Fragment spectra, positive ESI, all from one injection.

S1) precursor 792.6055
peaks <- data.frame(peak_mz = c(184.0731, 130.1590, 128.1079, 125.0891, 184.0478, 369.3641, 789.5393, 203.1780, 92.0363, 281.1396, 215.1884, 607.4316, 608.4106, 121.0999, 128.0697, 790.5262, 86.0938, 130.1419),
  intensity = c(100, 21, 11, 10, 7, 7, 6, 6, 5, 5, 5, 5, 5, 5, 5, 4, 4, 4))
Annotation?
By mass alone: 130.1590 C8H20N+, 128.1079 C7H14NO+. Retention time: 710 s.

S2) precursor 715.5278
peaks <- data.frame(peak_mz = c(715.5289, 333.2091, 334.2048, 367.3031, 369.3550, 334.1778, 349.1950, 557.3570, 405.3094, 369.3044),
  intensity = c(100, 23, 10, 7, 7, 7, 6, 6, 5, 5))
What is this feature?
Tentative formulas, best first: C39H75N2O7S+ 0.12. Retention time: 704 s.

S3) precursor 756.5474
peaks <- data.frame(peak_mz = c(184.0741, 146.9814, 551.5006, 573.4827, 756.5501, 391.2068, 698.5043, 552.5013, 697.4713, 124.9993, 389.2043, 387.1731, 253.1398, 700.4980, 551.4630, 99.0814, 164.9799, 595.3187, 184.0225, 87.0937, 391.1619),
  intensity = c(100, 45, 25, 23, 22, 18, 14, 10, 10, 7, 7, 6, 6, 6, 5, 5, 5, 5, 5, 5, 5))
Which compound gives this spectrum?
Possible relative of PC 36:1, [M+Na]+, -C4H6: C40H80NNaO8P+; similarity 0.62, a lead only. Tentative formulas, best first: C40H80NNaO8P+ 0.13. Mass differences fit C3H9N to 697.4713. By mass alone: 99.0814 C6H11O+. Retention time: 756 s.

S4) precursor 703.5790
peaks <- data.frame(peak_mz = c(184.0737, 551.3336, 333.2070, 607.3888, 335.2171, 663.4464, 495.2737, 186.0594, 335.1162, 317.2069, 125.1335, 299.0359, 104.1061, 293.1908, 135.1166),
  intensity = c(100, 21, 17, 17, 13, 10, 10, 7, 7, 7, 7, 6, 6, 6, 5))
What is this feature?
By mass alone: 135.1166 C10H15+, 104.1061 C5H14NO+. Retention time: 705 s.

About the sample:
Organism or sample type: Mus musculus
Mass spectrometer: maXis
Background: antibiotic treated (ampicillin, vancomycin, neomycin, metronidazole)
Health: healthy
Extract: methanol-water (7:3)
Material: blood
Treatment: gavage of Tyrosocholic acid
Method: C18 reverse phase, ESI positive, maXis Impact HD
Project: Antibiotic Mice All Tissue
Tags: Antibiotics, Bile Acids, Mice tissue
